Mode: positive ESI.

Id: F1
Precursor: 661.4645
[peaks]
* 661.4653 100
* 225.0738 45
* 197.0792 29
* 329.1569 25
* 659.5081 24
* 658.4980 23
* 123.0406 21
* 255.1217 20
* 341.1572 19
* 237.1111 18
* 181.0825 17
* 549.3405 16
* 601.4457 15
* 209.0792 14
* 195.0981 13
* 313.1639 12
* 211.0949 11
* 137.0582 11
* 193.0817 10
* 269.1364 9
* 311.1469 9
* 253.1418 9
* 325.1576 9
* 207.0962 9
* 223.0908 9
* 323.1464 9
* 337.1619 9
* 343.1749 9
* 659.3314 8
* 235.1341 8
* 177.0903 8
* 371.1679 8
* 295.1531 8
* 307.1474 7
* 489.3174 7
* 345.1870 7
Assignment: Formula candidates: C37H66NaO8+, score 0.18. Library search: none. RT 7.8 min.

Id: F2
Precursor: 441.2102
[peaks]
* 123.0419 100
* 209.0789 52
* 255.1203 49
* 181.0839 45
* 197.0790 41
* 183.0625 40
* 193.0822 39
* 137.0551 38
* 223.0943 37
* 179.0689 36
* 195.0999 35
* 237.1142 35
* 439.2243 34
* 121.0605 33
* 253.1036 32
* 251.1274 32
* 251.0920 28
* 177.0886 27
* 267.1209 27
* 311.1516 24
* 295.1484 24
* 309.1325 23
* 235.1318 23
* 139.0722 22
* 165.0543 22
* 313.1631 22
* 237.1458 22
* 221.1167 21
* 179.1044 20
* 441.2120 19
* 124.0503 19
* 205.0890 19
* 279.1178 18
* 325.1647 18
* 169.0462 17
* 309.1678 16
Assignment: C20H34NaO9+; most likely C20H34O9 as [M+Na]+. No structure assigned. This scan alone may not settle the call. RT 7.7 min.
Peak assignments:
- 139.0722 C6H12NaO2+
- 165.0543 C9H9O3+
- 169.0462 C6H10NaO4+
- 177.0886 C9H14NaO2+
- 179.0689 C10H11O3+
- 179.1044 C9H16NaO2+
- 181.0839 C8H14NaO3+
- 183.0625 C7H12NaO4+
- 193.0822 C9H14NaO3+
- 221.1167 C13H17O3+
- 235.1318 C14H19O3+
- 237.1458 C12H22NaO3+
- 251.1274 C14H19O4+
- 253.1036 C11H18NaO5+
- 279.1178 C13H20NaO5+
- 309.1325 C14H22NaO6+
- 325.1647 C17H25O6+
- 441.2120 precursor

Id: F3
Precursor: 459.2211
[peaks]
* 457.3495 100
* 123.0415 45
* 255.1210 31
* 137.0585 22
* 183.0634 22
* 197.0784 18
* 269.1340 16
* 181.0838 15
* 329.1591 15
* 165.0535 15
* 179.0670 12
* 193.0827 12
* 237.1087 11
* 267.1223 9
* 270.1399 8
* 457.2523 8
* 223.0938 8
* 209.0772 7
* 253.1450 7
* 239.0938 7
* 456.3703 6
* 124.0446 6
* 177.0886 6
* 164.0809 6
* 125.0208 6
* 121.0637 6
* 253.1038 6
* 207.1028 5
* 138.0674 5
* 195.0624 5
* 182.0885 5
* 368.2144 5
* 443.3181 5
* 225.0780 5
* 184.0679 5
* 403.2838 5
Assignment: Likely magnesium adduct ion: MgC16H38N3O8Cl+. RT 7.7 min.

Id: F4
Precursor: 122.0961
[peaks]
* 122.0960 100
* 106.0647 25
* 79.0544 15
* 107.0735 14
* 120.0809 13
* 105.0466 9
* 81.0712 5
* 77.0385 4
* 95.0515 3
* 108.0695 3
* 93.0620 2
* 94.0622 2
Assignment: C8H12N+; most likely C8H11N as [M+H]+. No structure assigned. RT 7.8 min.
Peak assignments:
- 77.0385 C6H5+ loss of C2H7N
- 79.0544 C6H7+ loss of C2H5N
- 106.0647 C7H8N+ loss of CH4
- 107.0735 C7H9N+•
- 122.0960 precursor
Possible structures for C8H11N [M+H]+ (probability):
- 21% 2,4,6-Trimethylpyridine, Cc1cc(C)nc(C)c1
- 4% 3,5-Xylidine, Cc1cc(C)cc(N)c1
- 3% 2,3-Xylidine, Cc1cccc(N)c1C
- 3% 2,4-Dimethylaniline, Cc1ccc(N)c(C)c1
- 69% something else

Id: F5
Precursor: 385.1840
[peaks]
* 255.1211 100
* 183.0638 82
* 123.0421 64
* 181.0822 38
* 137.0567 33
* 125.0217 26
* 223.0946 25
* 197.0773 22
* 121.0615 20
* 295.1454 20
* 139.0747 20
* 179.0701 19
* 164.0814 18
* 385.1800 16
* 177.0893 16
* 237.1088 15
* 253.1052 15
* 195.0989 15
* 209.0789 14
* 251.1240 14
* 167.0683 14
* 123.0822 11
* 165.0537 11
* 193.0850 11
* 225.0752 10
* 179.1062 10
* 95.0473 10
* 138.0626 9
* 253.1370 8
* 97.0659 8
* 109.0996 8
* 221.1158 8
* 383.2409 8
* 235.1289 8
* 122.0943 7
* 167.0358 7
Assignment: Tentative composition C17H30NaO8+. RT 7.7 min.
Peak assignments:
- 95.0473 C4H8NaO+
- 121.0615 C6H10NaO+
- 125.0217 C4H6NaO3+
- 139.0747 C8H11O2+
- 165.0537 C9H9O3+
- 167.0683 C7H12NaO3+
- 179.0701 C10H11O3+
- 179.1062 C11H15O2+
- 181.0822 C8H14NaO3+
- 193.0850 C11H13O3+
- 195.0989 C9H16NaO3+
- 197.0773 C8H14NaO4+
- 221.1158 C11H18NaO3+
- 223.0946 C10H16NaO4+
- 235.1289 C12H20NaO3+
- 237.1088 C11H18NaO4+
- 251.1240 C12H20NaO4+
- 253.1052 C11H18NaO5+
- 385.1800 precursor

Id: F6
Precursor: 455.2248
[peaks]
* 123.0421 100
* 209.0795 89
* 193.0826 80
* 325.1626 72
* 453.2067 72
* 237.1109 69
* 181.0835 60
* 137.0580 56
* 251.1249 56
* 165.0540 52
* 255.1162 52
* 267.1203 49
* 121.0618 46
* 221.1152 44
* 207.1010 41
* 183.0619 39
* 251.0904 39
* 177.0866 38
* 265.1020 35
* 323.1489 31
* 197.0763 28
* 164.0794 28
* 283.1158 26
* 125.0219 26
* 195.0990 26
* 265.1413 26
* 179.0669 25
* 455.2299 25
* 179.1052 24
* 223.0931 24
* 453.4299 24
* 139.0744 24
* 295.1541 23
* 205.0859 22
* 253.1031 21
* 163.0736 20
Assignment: C21H36NaO9+; most likely C21H36O9 as [M+Na]+. No structure assigned. This scan alone may not settle the call. RT 7.9 min.
Peak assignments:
- 121.0618 C6H10NaO+
- 125.0219 C6H5O3+
- 139.0744 C8H11O2+
- 163.0736 C8H12NaO2+
- 165.0540 C9H9O3+
- 179.0669 C8H12NaO3+
- 181.0835 C8H14NaO3+
- 183.0619 C7H12NaO4+
- 193.0826 C9H14NaO3+
- 195.0990 C9H16NaO3+
- 205.0859 C12H13O3+
- 207.1010 C12H15O3+
- 223.0931 C10H16NaO4+
- 251.0904 C11H16NaO5+
- 251.1249 C12H20NaO4+
- 253.1031 C11H18NaO5+
- 265.1020 C12H18NaO5+
- 295.1541 C16H23O5+

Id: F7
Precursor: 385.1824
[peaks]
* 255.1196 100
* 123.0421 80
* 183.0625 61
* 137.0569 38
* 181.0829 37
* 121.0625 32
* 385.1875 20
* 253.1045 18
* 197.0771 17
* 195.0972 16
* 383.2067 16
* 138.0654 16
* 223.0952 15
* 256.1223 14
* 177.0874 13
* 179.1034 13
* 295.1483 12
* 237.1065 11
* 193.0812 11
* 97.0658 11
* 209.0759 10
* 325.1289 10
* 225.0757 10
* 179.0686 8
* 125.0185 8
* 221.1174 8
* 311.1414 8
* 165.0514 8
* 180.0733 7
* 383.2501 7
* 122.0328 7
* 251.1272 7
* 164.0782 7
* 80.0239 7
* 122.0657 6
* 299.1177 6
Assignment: Tentative composition C17H30NaO8+. RT 7.8 min.
Peak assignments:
- 97.0658 C6H9O+
- 121.0625 C6H10NaO+
- 165.0514 C7H10NaO3+
- 177.0874 C9H14NaO2+
- 179.1034 C9H16NaO2+
- 181.0829 C8H14NaO3+
- 183.0625 C7H12NaO4+
- 195.0972 C9H16NaO3+
- 197.0771 C8H14NaO4+
- 223.0952 C10H16NaO4+
- 251.1272 C14H19O4+
- 253.1045 C11H18NaO5+
- 255.1196 C11H20NaO5+

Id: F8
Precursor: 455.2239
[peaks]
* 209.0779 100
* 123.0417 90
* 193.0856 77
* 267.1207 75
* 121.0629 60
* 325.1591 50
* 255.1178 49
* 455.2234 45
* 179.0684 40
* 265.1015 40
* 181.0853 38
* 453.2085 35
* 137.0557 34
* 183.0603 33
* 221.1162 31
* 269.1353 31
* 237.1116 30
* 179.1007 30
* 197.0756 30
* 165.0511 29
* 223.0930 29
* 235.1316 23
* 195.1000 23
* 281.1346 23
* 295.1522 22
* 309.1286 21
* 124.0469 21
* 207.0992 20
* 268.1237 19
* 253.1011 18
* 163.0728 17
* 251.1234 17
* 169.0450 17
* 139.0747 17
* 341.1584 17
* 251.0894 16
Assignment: C21H36NaO9+; most likely C21H36O9 as [M+Na]+. No structure assigned. RT 7.9 min.
Peak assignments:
- 121.0629 C6H10NaO+
- 139.0747 C8H11O2+
- 163.0728 C8H12NaO2+
- 165.0511 C7H10NaO3+
- 179.0684 C8H12NaO3+
- 181.0853 C10H13O3+
- 193.0856 C11H13O3+
- 207.0992 C10H16NaO3+
- 209.0779 C9H14NaO4+
- 221.1162 C13H17O3+
- 223.0930 C10H16NaO4+
- 237.1116 C13H17O4+
- 251.0894 C11H16NaO5+
- 251.1234 C12H20NaO4+
- 255.1178 C11H20NaO5+
- 269.1353 C12H22NaO5+
- 281.1346 C13H22NaO5+
- 309.1286 C14H22NaO6+
- 325.1591 C15H26NaO6+
- 455.2234 precursor

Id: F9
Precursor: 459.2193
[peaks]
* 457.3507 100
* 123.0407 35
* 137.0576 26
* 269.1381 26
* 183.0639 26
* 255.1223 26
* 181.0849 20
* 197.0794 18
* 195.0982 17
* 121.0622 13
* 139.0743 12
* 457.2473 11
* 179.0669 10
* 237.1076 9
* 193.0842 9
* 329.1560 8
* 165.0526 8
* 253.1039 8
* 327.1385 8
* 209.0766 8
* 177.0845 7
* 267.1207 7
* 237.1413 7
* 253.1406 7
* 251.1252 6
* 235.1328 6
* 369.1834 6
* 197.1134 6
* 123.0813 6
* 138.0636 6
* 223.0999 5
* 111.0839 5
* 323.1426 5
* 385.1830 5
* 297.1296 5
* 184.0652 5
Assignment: Likely magnesium adduct ion: MgC16H38N3O8Cl+. RT 7.8 min.

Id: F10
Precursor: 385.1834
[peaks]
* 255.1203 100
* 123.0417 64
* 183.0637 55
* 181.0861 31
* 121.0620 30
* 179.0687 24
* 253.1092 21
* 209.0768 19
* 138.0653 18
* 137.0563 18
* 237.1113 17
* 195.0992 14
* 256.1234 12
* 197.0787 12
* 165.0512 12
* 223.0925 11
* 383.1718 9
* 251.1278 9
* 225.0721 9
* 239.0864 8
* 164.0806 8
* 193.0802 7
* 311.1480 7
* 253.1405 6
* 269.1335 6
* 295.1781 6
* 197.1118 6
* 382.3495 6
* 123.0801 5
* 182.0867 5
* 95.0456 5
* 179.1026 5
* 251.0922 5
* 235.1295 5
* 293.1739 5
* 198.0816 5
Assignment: Tentative composition C17H30NaO8+. RT 7.7 min.
Peak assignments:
- 95.0456 C4H8NaO+
- 121.0620 C6H10NaO+
- 123.0801 C8H11O+
- 165.0512 C7H10NaO3+
- 179.1026 C9H16NaO2+
- 181.0861 C10H13O3+
- 195.0992 C9H16NaO3+
- 197.0787 C8H14NaO4+
- 209.0768 C9H14NaO4+
- 223.0925 C10H16NaO4+
- 225.0721 C9H14NaO5+
- 235.1295 C12H20NaO3+
- 251.1278 C14H19O4+
- 253.1405 C12H22NaO4+
- 269.1335 C12H22NaO5+

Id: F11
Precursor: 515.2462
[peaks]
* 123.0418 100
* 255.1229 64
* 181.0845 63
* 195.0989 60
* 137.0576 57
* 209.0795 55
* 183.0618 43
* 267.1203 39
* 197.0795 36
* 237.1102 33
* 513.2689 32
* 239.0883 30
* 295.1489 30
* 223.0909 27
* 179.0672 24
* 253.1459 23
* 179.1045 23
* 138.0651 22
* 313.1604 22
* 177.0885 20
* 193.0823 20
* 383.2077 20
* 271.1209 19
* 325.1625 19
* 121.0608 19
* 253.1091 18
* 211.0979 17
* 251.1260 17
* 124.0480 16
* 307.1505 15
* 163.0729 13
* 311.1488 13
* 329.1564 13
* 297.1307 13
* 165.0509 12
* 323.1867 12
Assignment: Tentative composition C23H40NaO11+. This scan alone may not settle the call. RT 7.9 min.
Peak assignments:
- 163.0729 C8H12NaO2+
- 165.0509 C7H10NaO3+
- 177.0885 C9H14NaO2+
- 179.0672 C8H12NaO3+
- 179.1045 C9H16NaO2+
- 181.0845 C10H13O3+
- 183.0618 C7H12NaO4+
- 193.0823 C9H14NaO3+
- 195.0989 C9H16NaO3+
- 239.0883 C10H16NaO5+
- 255.1229 C13H19O5+
- 295.1489 C14H24NaO5+
- 307.1505 C15H24NaO5+
- 311.1488 C16H23O6+
- 313.1604 C14H26NaO6+
- 323.1867 C18H27O5+
- 383.2077 C20H31O7+

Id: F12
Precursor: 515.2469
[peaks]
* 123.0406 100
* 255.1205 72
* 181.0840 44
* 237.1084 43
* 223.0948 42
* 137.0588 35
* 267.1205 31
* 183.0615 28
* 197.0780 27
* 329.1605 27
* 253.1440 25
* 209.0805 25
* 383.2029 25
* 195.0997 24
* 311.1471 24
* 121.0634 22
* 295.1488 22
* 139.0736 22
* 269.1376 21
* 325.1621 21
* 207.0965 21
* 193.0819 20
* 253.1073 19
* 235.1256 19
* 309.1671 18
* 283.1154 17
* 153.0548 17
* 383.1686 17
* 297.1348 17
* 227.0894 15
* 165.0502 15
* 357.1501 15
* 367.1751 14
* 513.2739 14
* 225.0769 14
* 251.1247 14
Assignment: Tentative composition C23H40NaO11+. This scan alone may not settle the call. RT 7.9 min.
Peak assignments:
- 121.0634 C8H9O+
- 139.0736 C6H12NaO2+
- 153.0548 C8H9O3+
- 181.0840 C8H14NaO3+
- 183.0615 C7H12NaO4+
- 193.0819 C9H14NaO3+
- 197.0780 C8H14NaO4+
- 209.0805 C11H13O4+
- 225.0769 C11H13O5+
- 237.1084 C11H18NaO4+
- 251.1247 C12H20NaO4+
- 253.1073 C13H17O5+
- 253.1440 C14H21O4+
- 269.1376 C14H21O5+
- 295.1488 C14H24NaO5+
- 297.1348 C15H21O6+
- 329.1605 C16H25O7+
- 357.1501 C15H26NaO8+
- 383.1686 C17H28NaO8+
- 383.2029 C18H32NaO7+

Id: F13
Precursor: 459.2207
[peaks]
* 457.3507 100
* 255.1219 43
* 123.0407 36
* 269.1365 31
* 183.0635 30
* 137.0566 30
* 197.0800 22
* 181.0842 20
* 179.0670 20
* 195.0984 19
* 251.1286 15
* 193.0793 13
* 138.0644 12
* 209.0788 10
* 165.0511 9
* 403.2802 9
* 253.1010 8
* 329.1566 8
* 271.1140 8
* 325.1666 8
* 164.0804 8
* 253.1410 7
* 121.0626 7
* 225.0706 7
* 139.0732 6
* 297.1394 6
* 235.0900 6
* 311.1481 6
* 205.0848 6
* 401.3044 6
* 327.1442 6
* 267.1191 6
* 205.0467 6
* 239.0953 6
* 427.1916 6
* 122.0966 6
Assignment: Likely magnesium adduct ion: MgC16H38N3O8Cl+. RT 7.9 min.

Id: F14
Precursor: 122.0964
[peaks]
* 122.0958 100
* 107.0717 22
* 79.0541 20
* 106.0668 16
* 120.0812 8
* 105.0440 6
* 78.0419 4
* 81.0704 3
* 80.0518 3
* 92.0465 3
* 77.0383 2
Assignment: C8H12N+; most likely C8H11N as [M+H]+. No structure assigned. RT 7.9 min.
Peak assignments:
- 77.0383 C6H5+ loss of C2H7N
- 79.0541 C6H7+ loss of C2H5N
- 81.0704 C6H9+ loss of C2H3N
- 107.0717 C7H9N+•
- 122.0958 precursor
Possible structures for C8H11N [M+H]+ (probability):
- 21% 2,4,6-Trimethylpyridine, Cc1cc(C)nc(C)c1
- 4% 3,5-Xylidine, Cc1cc(C)cc(N)c1
- 3% 2,3-Xylidine, Cc1cccc(N)c1C
- 3% 2,4-Dimethylaniline, Cc1ccc(N)c(C)c1
- 69% something else

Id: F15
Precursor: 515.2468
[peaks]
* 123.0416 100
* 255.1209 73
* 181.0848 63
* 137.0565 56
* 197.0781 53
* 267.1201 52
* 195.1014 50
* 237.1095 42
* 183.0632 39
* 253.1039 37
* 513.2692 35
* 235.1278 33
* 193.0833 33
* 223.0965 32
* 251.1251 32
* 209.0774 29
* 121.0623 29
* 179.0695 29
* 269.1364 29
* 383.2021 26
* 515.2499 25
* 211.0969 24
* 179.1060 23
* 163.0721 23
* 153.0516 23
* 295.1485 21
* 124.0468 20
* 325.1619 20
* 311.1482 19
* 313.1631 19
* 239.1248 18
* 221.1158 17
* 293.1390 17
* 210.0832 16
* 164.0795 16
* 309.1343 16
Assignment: C23H40NaO11+; most likely C23H40O11 as [M+Na]+. No structure assigned. This scan alone may not settle the call. RT 7.7 min.
Peak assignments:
- 121.0623 C6H10NaO+
- 153.0516 C6H10NaO3+
- 163.0721 C8H12NaO2+
- 179.0695 C10H11O3+
- 179.1060 C11H15O2+
- 181.0848 C10H13O3+
- 183.0632 C7H12NaO4+
- 193.0833 C9H14NaO3+
- 195.1014 C11H15O3+
- 197.0781 C8H14NaO4+
- 209.0774 C9H14NaO4+
- 211.0969 C11H15O4+
- 223.0965 C12H15O4+
- 237.1095 C11H18NaO4+
- 239.1248 C11H20NaO4+
- 251.1251 C12H20NaO4+
- 253.1039 C11H18NaO5+
- 383.2021 C18H32NaO7+
- 515.2499 precursor

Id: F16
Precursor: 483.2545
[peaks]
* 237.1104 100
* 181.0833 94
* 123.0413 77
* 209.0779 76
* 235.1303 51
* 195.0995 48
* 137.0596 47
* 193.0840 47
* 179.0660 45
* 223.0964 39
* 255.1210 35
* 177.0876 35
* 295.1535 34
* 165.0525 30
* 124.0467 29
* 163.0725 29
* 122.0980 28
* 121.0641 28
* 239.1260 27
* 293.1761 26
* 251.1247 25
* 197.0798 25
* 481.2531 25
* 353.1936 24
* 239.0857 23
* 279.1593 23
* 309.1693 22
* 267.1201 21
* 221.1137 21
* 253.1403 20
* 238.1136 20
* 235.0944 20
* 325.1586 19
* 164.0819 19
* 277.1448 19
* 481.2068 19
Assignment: Tentative composition C23H40NaO9+. This scan alone may not settle the call. RT 7.7 min.
Peak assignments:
- 121.0641 C8H9O+
- 163.0725 C8H12NaO2+
- 164.0819 C10H12O2+•
- 165.0525 C7H10NaO3+
- 177.0876 C9H14NaO2+
- 181.0833 C8H14NaO3+
- 195.0995 C9H16NaO3+
- 197.0798 C10H13O4+
- 209.0779 C9H14NaO4+
- 221.1137 C11H18NaO3+
- 223.0964 C12H15O4+
- 235.1303 C12H20NaO3+
- 251.1247 C12H20NaO4+
- 253.1403 C12H22NaO4+
- 279.1593 C16H23O4+
- 293.1761 C17H25O4+
- 295.1535 C16H23O5+
- 309.1693 C17H25O5+

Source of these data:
Organism or sample type: Pseudogymnoascus pannorum
Instrument: impact HD
Preparation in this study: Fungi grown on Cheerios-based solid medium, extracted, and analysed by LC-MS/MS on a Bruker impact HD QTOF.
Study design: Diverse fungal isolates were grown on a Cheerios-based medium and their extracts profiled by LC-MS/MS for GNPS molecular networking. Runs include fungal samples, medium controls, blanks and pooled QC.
Sample: material: fungal culture extract; medium: Cheerios-based medium
Project: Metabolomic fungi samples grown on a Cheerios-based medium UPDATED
Tags: Metabolomic, fungi, Microbes, Cheerios
Accession: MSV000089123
